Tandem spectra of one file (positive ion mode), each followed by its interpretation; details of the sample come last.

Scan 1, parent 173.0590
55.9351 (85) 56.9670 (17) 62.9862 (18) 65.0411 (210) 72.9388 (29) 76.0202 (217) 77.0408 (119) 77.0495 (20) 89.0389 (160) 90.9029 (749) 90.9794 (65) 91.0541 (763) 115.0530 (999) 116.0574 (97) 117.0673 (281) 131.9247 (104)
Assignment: Ion formula C11H9O2+; adduct and structure open. Another ion of the same compound would help confirm this. Retention 14.8 min.

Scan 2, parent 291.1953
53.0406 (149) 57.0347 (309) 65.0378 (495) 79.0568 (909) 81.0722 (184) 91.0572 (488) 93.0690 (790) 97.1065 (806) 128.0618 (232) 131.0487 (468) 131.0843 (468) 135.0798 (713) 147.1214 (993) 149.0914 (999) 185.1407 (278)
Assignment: Low-mass fragments fit 57.0347 C3H5O+. Retention 14.8 min.

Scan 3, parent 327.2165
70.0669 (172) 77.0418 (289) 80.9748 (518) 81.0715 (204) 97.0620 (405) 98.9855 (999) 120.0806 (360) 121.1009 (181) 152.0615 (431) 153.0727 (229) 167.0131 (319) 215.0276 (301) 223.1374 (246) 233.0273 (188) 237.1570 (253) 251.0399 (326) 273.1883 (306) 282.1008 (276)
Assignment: Low-mass fragments fit 121.1009 C9H13+, 120.0806 C8H10N+. Often a marker: 120.0806 (phenylalanine immonium); isomers are possible. Retention 14.8 min.

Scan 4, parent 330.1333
91.0546 (288)(C7H7+) 103.0529 (129) 119.0464 (119) 120.0832 (94) 123.0436 (185)(C7H7O2+) 136.0762 (999)(C8H10NO+) 147.0457 (192) 164.0704 (81)(C9H10NO2+) 164.1041 (92) 165.0557 (186)(C9H9O3+) 176.0671 (102) 182.0876 (141) 190.0950 (75) 192.1010 (818)(C11H14NO2+) 216.1005 (200) 218.0850 (161) 284.1258 (266) 330.1364 (518)(precursor)
Assignment: Likely O=C(O)C(Cc1ccccc1)NC(Cc1ccc(O)cc1)C(=O)O or a close isomer (C18H19NO5, [M+H]+). Retention 14.9 min.
Structure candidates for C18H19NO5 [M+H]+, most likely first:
0.27 O=C(O)C(Cc1ccccc1)NC(Cc1ccc(O)cc1)C(=O)O
0.17 Beta-phenyllactoyl-tyr-oh, O=C(NC(Cc1ccc(O)cc1)C(=O)O)C(O)Cc1ccccc1
0.04 COc1ccc(CC(=O)NC(Cc2ccc(O)cc2)C(=O)O)cc1
0.52 other

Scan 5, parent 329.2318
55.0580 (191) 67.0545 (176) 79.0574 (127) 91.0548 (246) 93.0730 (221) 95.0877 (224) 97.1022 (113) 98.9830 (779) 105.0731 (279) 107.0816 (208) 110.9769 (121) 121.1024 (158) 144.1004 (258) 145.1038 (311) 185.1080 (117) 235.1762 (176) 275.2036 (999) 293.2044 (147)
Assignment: Ion C18H33O5+, likely [M+H]+ of C18H32O5; structure open. Much of the strong signal is not assigned to this ion. Retention 14.9 min.

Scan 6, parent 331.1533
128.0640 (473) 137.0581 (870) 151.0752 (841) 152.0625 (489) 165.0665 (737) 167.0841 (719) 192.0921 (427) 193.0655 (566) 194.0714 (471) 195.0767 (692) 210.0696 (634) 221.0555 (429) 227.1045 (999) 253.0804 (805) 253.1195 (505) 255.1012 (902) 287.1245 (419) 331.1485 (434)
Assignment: Ion formula C19H23O5+; adduct and structure open. Retention 14.9 min.

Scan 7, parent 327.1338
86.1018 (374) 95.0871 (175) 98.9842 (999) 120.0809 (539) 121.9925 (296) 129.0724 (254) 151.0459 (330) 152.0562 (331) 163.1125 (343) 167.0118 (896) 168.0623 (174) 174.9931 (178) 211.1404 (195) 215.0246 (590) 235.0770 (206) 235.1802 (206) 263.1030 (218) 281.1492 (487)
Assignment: Low-mass fragments fit 163.1125 C11H15O+, 120.0809 C8H10N+. Often a marker: 120.0809 (phenylalanine immonium); isomers are possible. Retention 14.9 min.

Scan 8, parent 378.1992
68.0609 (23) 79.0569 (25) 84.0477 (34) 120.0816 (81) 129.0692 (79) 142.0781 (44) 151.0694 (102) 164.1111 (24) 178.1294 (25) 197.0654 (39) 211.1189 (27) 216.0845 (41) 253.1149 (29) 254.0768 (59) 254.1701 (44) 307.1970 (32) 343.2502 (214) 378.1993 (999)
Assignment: Ion formula C17H29N3NaO5+; adduct and structure open. Another ion of the same compound would help confirm this. Retention 14.9 min.

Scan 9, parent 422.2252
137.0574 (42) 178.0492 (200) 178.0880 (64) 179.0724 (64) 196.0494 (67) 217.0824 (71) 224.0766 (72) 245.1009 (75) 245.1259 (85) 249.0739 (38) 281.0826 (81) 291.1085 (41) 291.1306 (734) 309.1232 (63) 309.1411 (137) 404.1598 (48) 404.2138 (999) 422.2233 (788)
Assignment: Ranked ion formulas (unconfirmed): C19H33N3NaO6+ (score 0.10, explains 88%). Retention 14.9 min.

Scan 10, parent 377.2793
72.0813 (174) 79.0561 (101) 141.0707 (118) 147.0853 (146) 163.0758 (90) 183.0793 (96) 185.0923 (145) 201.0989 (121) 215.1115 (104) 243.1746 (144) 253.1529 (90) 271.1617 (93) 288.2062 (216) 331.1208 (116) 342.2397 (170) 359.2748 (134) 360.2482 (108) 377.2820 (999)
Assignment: Tentative composition C22H37N2O3+. Retention 15.0 min.

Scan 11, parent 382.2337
70.0658 (243)(C4H8N+) 82.0651 (225)(C5H8N+) 86.0966 (558)(C5H12N+) 110.0564 (305) 110.0633 (348) 119.0842 (91) 138.0551 (999)(C7H8NO2+) 166.0885 (53) 193.0171 (173) 223.1279 (186) 223.1420 (372) 231.0999 (126)(C12H16NaO3+) 251.1338 (263) 251.1528 (197)(C14H21NO3+•) 291.1209 (71) 382.2346 (81)(precursor)
Assignment: Tentative composition C22H33NNaO3+. Another ion of the same compound would help confirm this. Retention 15.0 min.

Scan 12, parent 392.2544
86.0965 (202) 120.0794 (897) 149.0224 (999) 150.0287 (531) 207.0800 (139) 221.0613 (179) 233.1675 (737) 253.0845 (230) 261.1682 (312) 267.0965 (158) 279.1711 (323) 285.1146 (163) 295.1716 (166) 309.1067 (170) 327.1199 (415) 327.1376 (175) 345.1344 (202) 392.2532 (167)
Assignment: Tentative composition C21H34N3O4+. Retention 15.0 min.

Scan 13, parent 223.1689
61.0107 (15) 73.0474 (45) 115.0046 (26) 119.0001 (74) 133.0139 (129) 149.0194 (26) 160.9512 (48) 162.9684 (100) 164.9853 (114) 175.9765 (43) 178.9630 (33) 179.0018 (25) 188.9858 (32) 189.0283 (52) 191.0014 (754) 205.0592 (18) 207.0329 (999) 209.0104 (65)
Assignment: Tentative composition C14H23O2+. This spectrum alone may not be enough to confirm it. Much of the strong signal is not assigned to this ion. Retention 15.0 min.

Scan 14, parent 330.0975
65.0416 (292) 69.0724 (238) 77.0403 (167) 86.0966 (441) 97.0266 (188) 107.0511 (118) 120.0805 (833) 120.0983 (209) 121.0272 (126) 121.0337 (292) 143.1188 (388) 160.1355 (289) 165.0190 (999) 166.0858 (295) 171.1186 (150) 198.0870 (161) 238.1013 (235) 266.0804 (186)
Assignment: Low-mass fragments fit 143.1188 C7H15N2O+, 120.0805 C8H10N+, 86.0966 C5H12N+. Often a marker: 120.0805 (phenylalanine immonium), 86.0966 (leucine or isoleucine immonium); isomers are possible. Retention 15.0 min.

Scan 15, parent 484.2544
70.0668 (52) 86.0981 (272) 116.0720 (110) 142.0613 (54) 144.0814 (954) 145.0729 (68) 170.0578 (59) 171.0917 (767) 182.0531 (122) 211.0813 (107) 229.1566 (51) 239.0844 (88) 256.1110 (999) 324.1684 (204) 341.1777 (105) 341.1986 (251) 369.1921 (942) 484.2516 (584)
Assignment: Low-mass fragments fit 171.0917 C11H11N2+, 144.0814 C10H10N+. Retention 15.0 min.

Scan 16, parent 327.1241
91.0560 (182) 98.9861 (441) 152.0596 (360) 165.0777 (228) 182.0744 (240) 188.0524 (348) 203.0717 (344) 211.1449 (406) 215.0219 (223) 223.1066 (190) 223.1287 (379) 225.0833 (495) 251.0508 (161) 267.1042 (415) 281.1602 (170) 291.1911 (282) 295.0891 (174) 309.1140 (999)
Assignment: Precursor loses H2O to 309.1140, C2H4O2 to 267.1042. Retention 15.0 min.

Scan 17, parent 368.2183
56.0545 (23) 70.0669 (969) 84.0460 (334) 86.0974 (464)(C5H12N+) 160.1331 (888)(C8H18NO2+) 181.0973 (999)(C9H13N2O2+) 187.1121 (28) 207.0976 (44)(C7H15N2O5+) 209.0910 (598)(C10H13N2O3+) 225.1496 (30) 257.1764 (81)(C14H25O4+) 265.1060 (44) 276.1717 (56)(C15H22N3O2+ (loss of C3H8O3)) 350.1624 (51) 350.1986 (51) 350.2191 (38) 351.2129 (38) 368.2184 (665)(precursor)
Assignment: Ion C18H30N3O5+, likely [M+H]+ of C18H29N3O5; structure open. Retention 15.0 min.

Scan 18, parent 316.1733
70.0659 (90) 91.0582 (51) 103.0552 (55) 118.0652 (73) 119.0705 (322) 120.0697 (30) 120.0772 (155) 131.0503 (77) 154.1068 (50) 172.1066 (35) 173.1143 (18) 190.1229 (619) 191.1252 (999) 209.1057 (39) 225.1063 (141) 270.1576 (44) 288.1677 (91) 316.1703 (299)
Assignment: Tentative composition C18H23N2O3+. The selected precursor is its M+1 isotope peak. Retention 15.1 min.

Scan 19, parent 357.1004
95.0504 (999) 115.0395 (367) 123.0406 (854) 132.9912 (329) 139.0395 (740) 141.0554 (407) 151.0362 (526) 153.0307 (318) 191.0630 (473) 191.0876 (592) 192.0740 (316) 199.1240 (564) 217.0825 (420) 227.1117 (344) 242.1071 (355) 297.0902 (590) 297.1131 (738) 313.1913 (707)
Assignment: Low-mass fragments fit 141.0554 C7H9O3+, 115.0395 C5H7O3+, 95.0504 C6H7O+. Retention 15.1 min.

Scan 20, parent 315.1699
70.0676 (75) 103.0558 (22) 118.0654 (97)(C8H8N+) 119.0733 (166)(C8H9N+•) 120.0796 (30) 130.0610 (21) 131.0523 (41) 148.1178 (33) 153.1025 (94)(C8H13N2O+) 157.0943 (20) 162.1214 (23) 172.1073 (73) 181.1012 (23) 190.1225 (999)(C12H16NO+) 215.1155 (23) 224.1154 (22) 287.1788 (25) 315.1683 (302)(precursor)
Assignment: Ion C18H23N2O3+, likely [M+H]+ of C18H22N2O3; structure open. Retention 15.1 min.

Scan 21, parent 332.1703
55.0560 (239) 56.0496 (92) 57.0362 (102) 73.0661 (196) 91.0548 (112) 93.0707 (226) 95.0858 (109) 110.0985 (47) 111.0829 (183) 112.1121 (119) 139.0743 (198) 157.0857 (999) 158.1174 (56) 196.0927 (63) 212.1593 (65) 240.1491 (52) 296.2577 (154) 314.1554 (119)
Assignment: Low-mass fragments fit 112.1121 C7H14N+, 95.0858 C7H11+, 93.0707 C7H9+, 91.0548 C7H7+, 56.0496 C3H6N+. Retention 15.1 min.

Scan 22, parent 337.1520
79.0555 (30)(C6H7+) 86.0925 (127) 105.0664 (263)(C3H9N2O2+) 109.1049 (107) 123.0882 (114)(C5H12N2Na+) 129.0642 (78)(C3H10N2NaO2+) 140.0506 (121)(C10H6N+) 143.0815 (245)(C6H11N2O2+) 156.0823 (128) 156.0902 (85) 183.1212 (185) 283.1303 (115)(C16H20NaO3+ (loss of C2H2N2)) 337.1547 (999)(precursor)
Assignment: Ion C18H22N2NaO3+, likely [M+Na]+ of C18H22N2O3; structure open. Another ion of the same compound would help confirm this. Retention 15.1 min.

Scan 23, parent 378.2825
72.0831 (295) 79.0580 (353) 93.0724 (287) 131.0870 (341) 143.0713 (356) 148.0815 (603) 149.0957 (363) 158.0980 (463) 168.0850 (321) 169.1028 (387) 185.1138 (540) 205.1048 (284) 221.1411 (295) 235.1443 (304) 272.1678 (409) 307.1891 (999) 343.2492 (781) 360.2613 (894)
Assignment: Tentative composition C22H37N2O3+. The selected precursor is its M+1 isotope peak. Retention 15.1 min.

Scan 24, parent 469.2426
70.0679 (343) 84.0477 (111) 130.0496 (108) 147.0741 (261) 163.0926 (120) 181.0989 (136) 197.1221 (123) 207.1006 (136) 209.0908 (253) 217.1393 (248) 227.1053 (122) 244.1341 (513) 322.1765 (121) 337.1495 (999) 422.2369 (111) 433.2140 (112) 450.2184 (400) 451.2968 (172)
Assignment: Low-mass fragments fit 130.0496 C5H8NO3+. Retention 15.1 min.

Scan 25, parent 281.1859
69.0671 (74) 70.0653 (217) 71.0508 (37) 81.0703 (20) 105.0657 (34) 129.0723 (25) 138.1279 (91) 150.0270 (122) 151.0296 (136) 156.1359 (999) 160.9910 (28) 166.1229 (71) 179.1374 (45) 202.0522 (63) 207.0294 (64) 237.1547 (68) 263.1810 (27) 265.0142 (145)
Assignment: Low-mass fragments fit 138.1279 C9H16N+, 70.0653 C4H8N+. Often a marker: 70.0653 (proline immonium); isomers are possible. Retention 15.1 min.

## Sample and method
Source given for the study: vinegar
MS platform: Agilent 5977B,  TripleTOF5600
Sample metadata: material: commercial vinegar
Title: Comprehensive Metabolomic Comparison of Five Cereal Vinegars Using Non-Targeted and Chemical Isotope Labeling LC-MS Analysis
